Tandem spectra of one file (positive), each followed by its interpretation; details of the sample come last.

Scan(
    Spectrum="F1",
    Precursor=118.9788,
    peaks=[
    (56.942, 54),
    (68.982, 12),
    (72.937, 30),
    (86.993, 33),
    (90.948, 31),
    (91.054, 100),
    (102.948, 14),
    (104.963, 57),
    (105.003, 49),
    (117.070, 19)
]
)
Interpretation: Probably not a sample metabolite as such: iron adduct ion, FeC2H7O2+. (p = 0.97). It comes off at 4.9 min. Collision energy 60.

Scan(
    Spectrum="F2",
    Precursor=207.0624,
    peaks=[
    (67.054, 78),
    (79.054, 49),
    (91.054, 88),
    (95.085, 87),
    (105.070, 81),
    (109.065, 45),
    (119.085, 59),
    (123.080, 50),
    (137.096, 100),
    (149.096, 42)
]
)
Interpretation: Ion C9H12NaO4+, likely [M+Na]+ of C9H12O4; structure open. Another ion of the same compound would help confirm this. (p = 0.92) The spectrum may be mixed. It comes off at 4.9 min. Collision energy 60.

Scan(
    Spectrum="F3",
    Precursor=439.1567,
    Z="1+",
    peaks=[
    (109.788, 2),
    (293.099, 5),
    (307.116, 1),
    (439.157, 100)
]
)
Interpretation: Mass differences fit C5H8O4 to 307.116, C6H10O4 to 293.099. Ion formula probably C19H28NaO10+. This scan alone may not settle the call. (p = 0.72). It comes off at 4.9 min. Collision energy 60.

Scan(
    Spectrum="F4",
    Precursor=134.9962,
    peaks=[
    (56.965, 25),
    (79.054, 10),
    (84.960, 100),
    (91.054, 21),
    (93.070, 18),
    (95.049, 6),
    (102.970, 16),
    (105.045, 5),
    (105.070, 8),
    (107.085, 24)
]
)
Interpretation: Probably not a sample metabolite as such: calcium adduct ion, CaC2H7O4+. (p = 0.78) The spectrum may be mixed. It comes off at 4.9 min. Collision energy 60.

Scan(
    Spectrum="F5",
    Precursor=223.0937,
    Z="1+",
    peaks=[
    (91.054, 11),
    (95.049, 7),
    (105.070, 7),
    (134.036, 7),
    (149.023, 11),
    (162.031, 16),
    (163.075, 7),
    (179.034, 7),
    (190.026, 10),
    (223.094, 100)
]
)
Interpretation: Fragments: 163.075 C10H11O2+, 91.054 C7H7+. Ion C10H16NaO4+, likely [M+Na]+ of C10H16O4; structure open. (p = 0.80). It comes off at 4.9 min. Collision energy 60.

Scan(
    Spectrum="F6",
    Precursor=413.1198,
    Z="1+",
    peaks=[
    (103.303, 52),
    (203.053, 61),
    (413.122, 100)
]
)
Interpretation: Ion formula probably C20H22NaO8+. This scan alone may not settle the call. (p = 0.84). It comes off at 4.9 min. Collision energy 60.

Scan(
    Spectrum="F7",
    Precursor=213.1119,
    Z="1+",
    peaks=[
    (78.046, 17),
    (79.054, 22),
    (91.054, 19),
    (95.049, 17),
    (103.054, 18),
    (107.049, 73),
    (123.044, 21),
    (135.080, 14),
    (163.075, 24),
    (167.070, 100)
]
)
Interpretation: Mass differences fit C2H6O to 167.070. Fragment formulas: 167.070 C9H11O3+, 163.075 C10H11O2+, 107.049 C7H7O+. [M+H]+ of C11H16O4; best candidate, uncertain: 4-(3-hydroxypropyl)-2,6-dimethoxyphenol, COc1cc(CCCO)cc(OC)c1O. (p = 0.63). It comes off at 4.9 min. Collision energy 60.
Possible structures for C11H16O4 [M+H]+ (probability): 4-(3-hydroxypropyl)-2,6-dimethoxyphenol, COc1cc(CCCO)cc(OC)c1O (0.63) | something else (0.37)

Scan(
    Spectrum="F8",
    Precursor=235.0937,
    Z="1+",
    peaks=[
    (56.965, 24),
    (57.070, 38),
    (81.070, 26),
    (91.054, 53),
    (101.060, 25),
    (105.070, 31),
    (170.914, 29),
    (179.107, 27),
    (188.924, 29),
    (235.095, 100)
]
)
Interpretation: Small ions: 105.070 C8H9+, 101.060 C5H9O2+, 91.054 C7H7+, 81.070 C6H9+, 57.070 C4H9+. No confident formula. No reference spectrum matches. It comes off at 4.9 min. Collision energy 60.

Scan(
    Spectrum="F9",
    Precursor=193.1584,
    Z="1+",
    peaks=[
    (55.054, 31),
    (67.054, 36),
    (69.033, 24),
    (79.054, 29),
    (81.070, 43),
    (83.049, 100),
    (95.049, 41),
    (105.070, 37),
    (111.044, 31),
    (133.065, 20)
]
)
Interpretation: Fragments: 95.049 C6H7O+, 83.049 C5H7O+, 81.070 C6H9+. Ion C13H21O+, likely [M+H]+ of C13H20O; structure open. (p = 0.90). It comes off at 4.9 min. Collision energy 60.
Possible structures for C13H20O [M+H]+ (probability): Ionone, CC(=O)C=CC1C(C)=CCCC1(C)C (0.08) | pseudoionone, CC(=O)C=CC=C(C)CCC=C(C)C (0.08) | something else (0.84)

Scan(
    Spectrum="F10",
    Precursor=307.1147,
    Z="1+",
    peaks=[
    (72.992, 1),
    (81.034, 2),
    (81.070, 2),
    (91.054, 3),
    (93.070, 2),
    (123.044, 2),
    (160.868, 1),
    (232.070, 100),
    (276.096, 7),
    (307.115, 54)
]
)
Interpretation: Ion formula probably C14H20NaO6+. (p = 0.80). It comes off at 4.9 min. Collision energy 60.

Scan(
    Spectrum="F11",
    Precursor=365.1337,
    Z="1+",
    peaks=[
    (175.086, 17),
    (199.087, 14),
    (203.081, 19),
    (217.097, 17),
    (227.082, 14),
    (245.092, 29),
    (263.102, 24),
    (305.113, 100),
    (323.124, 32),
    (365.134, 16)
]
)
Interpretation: Mass differences fit C2H2O to 323.124, C2H4O2 to 305.113, C6H10O5 to 203.081. Ion C17H21N2O7+, likely [M+H]+ of C17H20N2O7; structure open. (p = 0.84). It comes off at 5.0 min. Collision energy 60.

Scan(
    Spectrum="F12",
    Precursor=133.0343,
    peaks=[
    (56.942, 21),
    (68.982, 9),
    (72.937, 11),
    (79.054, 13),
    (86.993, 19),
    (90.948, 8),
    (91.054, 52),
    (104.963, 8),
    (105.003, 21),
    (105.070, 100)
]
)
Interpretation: Probably not a sample metabolite as such: magnesium adduct ion, MgC3H9O4+. This scan alone may not settle the call. (p = 0.95) The spectrum may be mixed. It comes off at 5.0 min. Collision energy 60.

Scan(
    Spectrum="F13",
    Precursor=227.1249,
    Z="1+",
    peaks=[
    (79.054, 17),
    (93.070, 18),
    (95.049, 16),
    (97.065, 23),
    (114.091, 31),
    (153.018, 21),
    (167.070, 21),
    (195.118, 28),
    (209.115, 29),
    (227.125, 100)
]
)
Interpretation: Mass differences fit H2O to 209.115. Composition C10H20NaO4+; not identified further. Another ion of the same compound would help confirm this. (p = 0.90). It comes off at 5.0 min. Collision energy 60.

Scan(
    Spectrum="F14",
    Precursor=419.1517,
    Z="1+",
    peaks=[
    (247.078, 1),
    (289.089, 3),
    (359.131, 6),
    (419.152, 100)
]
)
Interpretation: Mass differences fit C2H4O2 to 359.131. Main product ions: 359.131 C14H24NaO9+, 289.089 C10H18NaO8+, 247.078 C8H16NaO7+. Ion formula probably C16H28NaO11+. (p = 0.76). It comes off at 5.0 min. Collision energy 60.

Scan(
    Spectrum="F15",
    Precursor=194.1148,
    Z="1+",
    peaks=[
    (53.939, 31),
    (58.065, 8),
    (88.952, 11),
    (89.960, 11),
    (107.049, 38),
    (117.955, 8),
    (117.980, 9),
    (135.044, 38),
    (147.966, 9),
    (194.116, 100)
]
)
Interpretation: Composition C9H17NNaO2+; not identified further. Another ion of the same compound would help confirm this. It comes off at 5.0 min. Collision energy 60.

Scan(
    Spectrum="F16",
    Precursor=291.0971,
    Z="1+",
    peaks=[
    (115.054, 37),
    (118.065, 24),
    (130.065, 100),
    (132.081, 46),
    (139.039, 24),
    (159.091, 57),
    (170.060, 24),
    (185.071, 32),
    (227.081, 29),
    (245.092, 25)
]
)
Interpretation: Mass differences fit CH2O2 to 245.092, CH2O2 + H2O to 227.081. Fragments: 227.081 C13H11N2O2+, 185.071 C11H9N2O+, 159.091 C10H11N2+, 132.081 C9H10N+, 130.065 C9H8N+, 115.054 C9H7+. Likely Malonyltryptophan, O=C(O)CC(=O)NC(Cc1c[nH]c2ccccc12)C(=O)O or a close isomer (C14H14N2O5, [M+H]+). Class: Carboxylic acids and derivatives. (p = 0.74). It comes off at 5.0 min. Collision energy 60.
Possible structures for C14H14N2O5 [M+H]+ (probability): Malonyltryptophan, O=C(O)CC(=O)NC(Cc1c[nH]c2ccccc12)C(=O)O (0.24) | something else (0.76)

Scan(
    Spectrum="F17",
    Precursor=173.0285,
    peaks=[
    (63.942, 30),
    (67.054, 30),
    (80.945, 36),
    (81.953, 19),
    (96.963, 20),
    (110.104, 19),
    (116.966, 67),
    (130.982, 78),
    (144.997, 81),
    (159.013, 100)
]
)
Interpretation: Likely inorganic or metal-containing ion. (p = 0.80). It comes off at 5.0 min. Collision energy 60.

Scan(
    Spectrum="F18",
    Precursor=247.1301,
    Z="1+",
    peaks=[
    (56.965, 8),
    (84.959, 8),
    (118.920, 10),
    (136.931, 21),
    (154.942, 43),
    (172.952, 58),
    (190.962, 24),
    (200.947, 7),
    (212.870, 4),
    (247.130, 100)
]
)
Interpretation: Composition C13H20NaO3+; not identified further. Another ion of the same compound would help confirm this. Much of the strong signal is not assigned to this ion. It comes off at 5.0 min. Collision energy 60.

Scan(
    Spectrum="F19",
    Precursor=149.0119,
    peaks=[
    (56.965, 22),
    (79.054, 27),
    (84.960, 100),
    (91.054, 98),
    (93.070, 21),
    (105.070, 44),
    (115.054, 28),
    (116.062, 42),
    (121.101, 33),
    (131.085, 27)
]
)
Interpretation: Probably not a sample metabolite as such: calcium adduct ion, CaC3H9O4+. This scan alone may not settle the call. (p = 0.94) The spectrum may be mixed. It comes off at 5.1 min. Collision energy 60.

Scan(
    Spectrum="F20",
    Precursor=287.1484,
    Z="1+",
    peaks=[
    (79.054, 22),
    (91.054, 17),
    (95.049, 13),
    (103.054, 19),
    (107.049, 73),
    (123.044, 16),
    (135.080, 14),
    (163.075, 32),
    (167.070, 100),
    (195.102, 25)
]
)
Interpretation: Fragments: 167.070 C9H11O3+, 107.049 C7H7O+. [M+H]+ of C14H22O6; a weak lead is COc1cc(CCCO)cc(OC)c1OC(CO)CO or something close to it. (p = 0.51). It comes off at 5.1 min. Collision energy 60.
Possible structures for C14H22O6 [M+H]+ (probability): COc1cc(CCCO)cc(OC)c1OC(CO)CO (0.37) | something else (0.63)

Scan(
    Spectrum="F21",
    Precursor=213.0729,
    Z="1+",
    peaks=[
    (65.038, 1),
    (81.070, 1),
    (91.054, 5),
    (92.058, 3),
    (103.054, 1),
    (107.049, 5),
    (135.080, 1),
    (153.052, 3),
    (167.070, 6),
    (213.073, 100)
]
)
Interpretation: Mass differences fit C2H4O2 to 153.052. Ion C8H14NaO5+, likely [M+Na]+ of C8H14O5; structure open. Another ion of the same compound would help confirm this. (p = 0.92). It comes off at 5.1 min. Collision energy 60.

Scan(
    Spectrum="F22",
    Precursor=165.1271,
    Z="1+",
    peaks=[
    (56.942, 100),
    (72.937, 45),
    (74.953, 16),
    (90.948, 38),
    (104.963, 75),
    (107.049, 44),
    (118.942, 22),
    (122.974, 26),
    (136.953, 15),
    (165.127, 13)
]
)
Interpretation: Composition C11H17O+; not identified further. This scan alone may not settle the call. Much of the strong signal is not assigned to this ion. The spectrum may be mixed. It comes off at 5.1 min. Collision energy 60.

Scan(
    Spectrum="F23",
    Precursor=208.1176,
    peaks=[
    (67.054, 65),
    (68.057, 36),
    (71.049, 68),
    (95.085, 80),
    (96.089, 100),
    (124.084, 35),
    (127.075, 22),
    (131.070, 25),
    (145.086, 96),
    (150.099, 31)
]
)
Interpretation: Ion C8H18NO5+, likely [M+NH4]+ of C8H14O5; structure open. (p = 0.95) The spectrum may be mixed. It comes off at 5.1 min. Collision energy 60.

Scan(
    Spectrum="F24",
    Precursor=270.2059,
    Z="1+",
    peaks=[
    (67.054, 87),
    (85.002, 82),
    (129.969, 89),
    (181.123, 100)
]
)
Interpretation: Assigned ions: 181.123 C11H17O2+, 67.054 C5H7+. Ion formula probably C15H28NO3+. (p = 0.88). It comes off at 5.1 min. Collision energy 60.

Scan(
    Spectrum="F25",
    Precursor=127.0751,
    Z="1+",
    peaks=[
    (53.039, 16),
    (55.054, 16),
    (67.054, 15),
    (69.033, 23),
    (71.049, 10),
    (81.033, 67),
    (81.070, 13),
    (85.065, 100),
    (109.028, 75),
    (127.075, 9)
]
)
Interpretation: Mass differences fit C2H2O to 85.065, C2H6O to 81.033. Main product ions: 85.065 C5H9O+, 81.033 C5H5O+. Ion C7H11O2+, likely [M+H]+ of C7H10O2; structure open. (p = 0.83) The spectrum may be mixed. It comes off at 5.1 min. Collision energy 60.
Possible structures for C7H10O2 [M+H]+ (probability): 2-(Ethoxymethyl)furan, CCOCc1ccco1 (0.07) | 6-oxohept-3-enal, CC(=O)CC=CCC=O (0.07) | 4-hydroxyhepta-3,5-dien-2-one, CC=CC(O)=CC(C)=O (0.07) | something else (0.79)

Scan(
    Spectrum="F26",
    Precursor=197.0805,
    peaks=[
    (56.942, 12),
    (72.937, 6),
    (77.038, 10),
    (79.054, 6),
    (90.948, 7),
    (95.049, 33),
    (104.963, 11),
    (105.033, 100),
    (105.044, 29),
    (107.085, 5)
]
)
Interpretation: Fragment formulas: 105.033 C7H5O+, 95.049 C6H7O+. [M+H]+ of C10H12O4; best candidate, uncertain: 2,3-dihydroxypropyl benzoate, O=C(OCC(O)CO)c1ccccc1. (p = 0.52). It comes off at 5.2 min. Collision energy 60.
Possible structures for C10H12O4 [M+H]+ (probability): 2,3-dihydroxypropyl benzoate, O=C(OCC(O)CO)c1ccccc1 (0.52) | something else (0.48)

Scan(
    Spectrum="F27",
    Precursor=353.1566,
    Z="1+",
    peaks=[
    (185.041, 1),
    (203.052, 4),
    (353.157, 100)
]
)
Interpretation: Assigned ions: 203.052 C6H12NaO6+, 185.041 C6H10NaO5+. Ion formula probably C16H26NaO7+. (p = 0.88). It comes off at 5.2 min. Collision energy 60.
Possible structures for C16H26O7 [M+Na]+ (probability): 6-Hydroxy-2-bornanone glucoside, CC1(C)C2CC(=O)C1(C)C(OC1OC(CO)C(O)C(O)C1O)C2 (0.07) | CC1(OC2OC(CO)C(O)C(O)C2O)C(=O)CC2CC1C2(C)C (0.06) | Iridodial glucoside, CC1=COC(OC2OC(CO)C(O)C(O)C2O)C2C(C)CCC12 (0.05) | CC1(C)C2CC(OC3OC(CO)C(O)C(O)C3O)C1(C)CC2=O (0.04) | CC(C)C12CC1C(C)(OC1OC(CO)C(O)C(O)C1O)CC2=O (0.04) | something else (0.74)

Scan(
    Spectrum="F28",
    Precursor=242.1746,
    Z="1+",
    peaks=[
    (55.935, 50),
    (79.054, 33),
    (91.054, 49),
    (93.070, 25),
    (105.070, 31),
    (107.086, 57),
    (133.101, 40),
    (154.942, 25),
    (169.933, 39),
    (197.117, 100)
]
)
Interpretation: Mass differences fit C2H7N to 197.117. Fragments: 197.117 C11H17O3+, 133.101 C10H13+, 107.086 C8H11+, 91.054 C7H7+. Ion C13H24NO3+, likely [M+NH4]+ of C13H20O3; structure open. (p = 0.85). It comes off at 5.2 min. Collision energy 60.

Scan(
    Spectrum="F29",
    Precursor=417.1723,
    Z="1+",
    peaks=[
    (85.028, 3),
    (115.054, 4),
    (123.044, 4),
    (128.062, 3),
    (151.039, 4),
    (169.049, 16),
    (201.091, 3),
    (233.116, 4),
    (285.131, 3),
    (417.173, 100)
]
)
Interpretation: Mass differences fit C5H8O4 to 285.131. Small ions: 169.049 C8H9O4+, 123.044 C7H7O2+, 115.054 C9H7+, 85.028 C4H5O2+. Tentative formulas, best first: C17H30NaO10+, score 0.38. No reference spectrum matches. It comes off at 5.2 min. Collision energy 60.

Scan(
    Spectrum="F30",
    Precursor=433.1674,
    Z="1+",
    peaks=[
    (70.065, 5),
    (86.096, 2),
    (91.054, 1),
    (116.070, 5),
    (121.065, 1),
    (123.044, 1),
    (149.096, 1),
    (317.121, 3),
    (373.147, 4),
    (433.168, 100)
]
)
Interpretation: Mass differences fit C2H4O2 to 373.147. Small ions: 149.096 C10H13O+, 123.044 C7H7O2+, 121.065 C8H9O+, 116.070 C5H10NO2+, 91.054 C7H7+, 86.096 C5H12N+, 70.065 C4H8N+. No confident formula. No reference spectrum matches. It comes off at 5.2 min. Collision energy 60.

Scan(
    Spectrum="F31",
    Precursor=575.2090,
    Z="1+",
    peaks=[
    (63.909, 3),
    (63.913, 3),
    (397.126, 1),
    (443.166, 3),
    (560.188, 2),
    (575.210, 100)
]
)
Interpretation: Composition C27H36NaO12+; not identified further. It comes off at 5.2 min. Collision energy 60.

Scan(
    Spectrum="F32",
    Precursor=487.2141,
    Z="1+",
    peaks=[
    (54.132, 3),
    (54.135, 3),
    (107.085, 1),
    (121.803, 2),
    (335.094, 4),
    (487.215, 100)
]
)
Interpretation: Composition C21H36NaO11+; not identified further. This scan alone may not settle the call. It comes off at 5.2 min. Collision energy 60.

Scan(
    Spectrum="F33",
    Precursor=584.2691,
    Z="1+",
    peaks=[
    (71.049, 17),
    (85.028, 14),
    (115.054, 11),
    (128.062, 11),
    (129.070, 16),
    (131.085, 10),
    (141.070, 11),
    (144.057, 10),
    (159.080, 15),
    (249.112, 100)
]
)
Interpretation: Fragments: 249.112 C14H17O4+, 71.049 C4H7O+. [M+NH4]+ of C28H38O12; a weak lead is COc1cc(C2c3c(cc(OC)c(O)c3OC)CC(CO)C2COC2OC(C)C(O)C(O)C2O)cc(OC)c1O or something close to it. (p = 0.52). It comes off at 5.2 min. Collision energy 60.
Possible structures for C28H38O12 [M+NH4]+ (probability): COc1cc(C2c3c(cc(OC)c(O)c3OC)CC(CO)C2COC2OC(C)C(O)C(O)C2O)cc(OC)c1O (0.14) | COc1cc(C2c3c(cc(OC)c(O)c3OC)CC(COC3OC(C)C(O)C(O)C3O)C2CO)cc(OC)c1O (0.10) | something else (0.76)

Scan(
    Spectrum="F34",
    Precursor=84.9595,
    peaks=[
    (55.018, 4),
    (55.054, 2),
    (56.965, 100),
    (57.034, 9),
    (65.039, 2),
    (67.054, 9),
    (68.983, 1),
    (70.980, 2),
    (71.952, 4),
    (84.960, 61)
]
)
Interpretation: Likely inorganic or metal-containing ion. (p = 0.80). It comes off at 5.3 min. Collision energy 60.

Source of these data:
Mass spectrometer: Thermo Q Exactive Orbitrap
Run details: method: positive mode; run type: pooled QC; chromatography: Reversed phase; ACQUITY UPLC BEH C18 (100 x 2.1mm,1.7um); material: Plant
Dataset: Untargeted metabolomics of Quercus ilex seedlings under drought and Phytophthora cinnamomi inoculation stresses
